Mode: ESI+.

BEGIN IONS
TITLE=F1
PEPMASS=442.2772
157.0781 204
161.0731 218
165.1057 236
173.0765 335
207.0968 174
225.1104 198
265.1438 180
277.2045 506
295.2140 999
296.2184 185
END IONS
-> Not annotated. Observed at 239 s.

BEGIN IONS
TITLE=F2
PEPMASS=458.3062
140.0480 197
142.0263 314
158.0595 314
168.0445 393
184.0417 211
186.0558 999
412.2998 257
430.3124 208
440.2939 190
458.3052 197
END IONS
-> Neutral losses: H2O to 440.2939, CH2O2 to 412.2998. Observed at 297 s.

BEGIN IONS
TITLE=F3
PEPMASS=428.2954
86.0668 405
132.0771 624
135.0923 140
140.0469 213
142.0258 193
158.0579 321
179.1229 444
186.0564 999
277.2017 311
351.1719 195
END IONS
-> Unknown. Observed at 309 s.

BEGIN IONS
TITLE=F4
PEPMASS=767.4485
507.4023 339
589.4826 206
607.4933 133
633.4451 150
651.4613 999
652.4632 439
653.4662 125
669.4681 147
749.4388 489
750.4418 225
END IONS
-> Neutral losses: H2O to 749.4388, H3PO4 to 669.4681. Observed at 338 s.

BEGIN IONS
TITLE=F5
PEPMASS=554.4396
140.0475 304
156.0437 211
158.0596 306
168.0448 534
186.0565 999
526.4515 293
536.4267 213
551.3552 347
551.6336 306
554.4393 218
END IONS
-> Neutral losses: H2O to 536.4267. Observed at 424 s.

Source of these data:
Organism: Ramaria leptoformosa
Instrument: impact HD
Extract: methanol
Material: mushroom fruiting body tissue
Setting: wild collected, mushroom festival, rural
Title: Mount Pisgah Mushrooms 2019 Samples
MassIVE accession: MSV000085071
